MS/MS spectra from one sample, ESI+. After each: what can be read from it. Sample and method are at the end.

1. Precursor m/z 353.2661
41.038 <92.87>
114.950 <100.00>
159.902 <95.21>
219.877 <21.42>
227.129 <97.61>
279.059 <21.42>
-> Tentative composition C21H37O4+. Another ion of the same compound would help confirm this. Some main peaks are unassigned, so the spectrum may be mixed. Retention 1681 s. Collision energy 20.

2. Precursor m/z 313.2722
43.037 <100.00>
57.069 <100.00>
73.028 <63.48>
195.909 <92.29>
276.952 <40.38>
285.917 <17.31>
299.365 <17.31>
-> Tentative composition C19H37O3+. Some main peaks are unassigned, so the spectrum may be mixed. Retention 1682 s. Collision energy 20.

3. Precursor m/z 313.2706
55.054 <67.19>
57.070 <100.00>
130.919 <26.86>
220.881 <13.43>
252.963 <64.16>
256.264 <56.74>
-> Small ions: 57.070 C4H9+, 55.054 C4H7+. No formula scored well. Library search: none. Retention 1682 s. Collision energy 20.

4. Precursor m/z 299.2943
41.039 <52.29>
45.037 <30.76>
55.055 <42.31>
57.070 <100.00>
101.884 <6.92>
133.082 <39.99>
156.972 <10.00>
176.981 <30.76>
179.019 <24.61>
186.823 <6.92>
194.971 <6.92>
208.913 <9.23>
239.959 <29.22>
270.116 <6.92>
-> Small ions: 57.070 C4H9+, 41.039 C3H5+. No formula scored well. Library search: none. The spectrum may be mixed. Retention 1682 s. Collision energy 20.

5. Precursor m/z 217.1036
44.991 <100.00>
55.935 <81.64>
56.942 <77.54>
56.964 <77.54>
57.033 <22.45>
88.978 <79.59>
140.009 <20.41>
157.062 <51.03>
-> Likely inorganic or metal-containing ion. This scan alone may not settle the call. Retention 1683 s. Collision energy 20.

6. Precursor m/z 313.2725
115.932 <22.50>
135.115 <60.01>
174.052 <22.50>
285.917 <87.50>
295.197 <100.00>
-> Tentative composition C19H37O3+. This scan alone may not settle the call. Some main peaks are unassigned, so the spectrum may be mixed. Retention 1683 s. Collision energy 20.

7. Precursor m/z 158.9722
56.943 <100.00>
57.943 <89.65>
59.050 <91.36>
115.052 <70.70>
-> Likely inorganic or metal-containing ion. Retention 1684 s. Collision energy 20.

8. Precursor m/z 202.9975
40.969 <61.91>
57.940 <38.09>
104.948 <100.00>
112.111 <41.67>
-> Likely inorganic or metal-containing ion. Retention 1684 s. Collision energy 20.

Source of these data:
Source: Homo sapiens
Mass spectrometer: Bruker TIMS tof MS
Preparation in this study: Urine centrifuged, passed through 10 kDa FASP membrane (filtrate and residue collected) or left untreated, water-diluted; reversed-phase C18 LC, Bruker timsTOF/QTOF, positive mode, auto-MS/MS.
Material: urine
Extract: FASP residue (concentrate)
Sample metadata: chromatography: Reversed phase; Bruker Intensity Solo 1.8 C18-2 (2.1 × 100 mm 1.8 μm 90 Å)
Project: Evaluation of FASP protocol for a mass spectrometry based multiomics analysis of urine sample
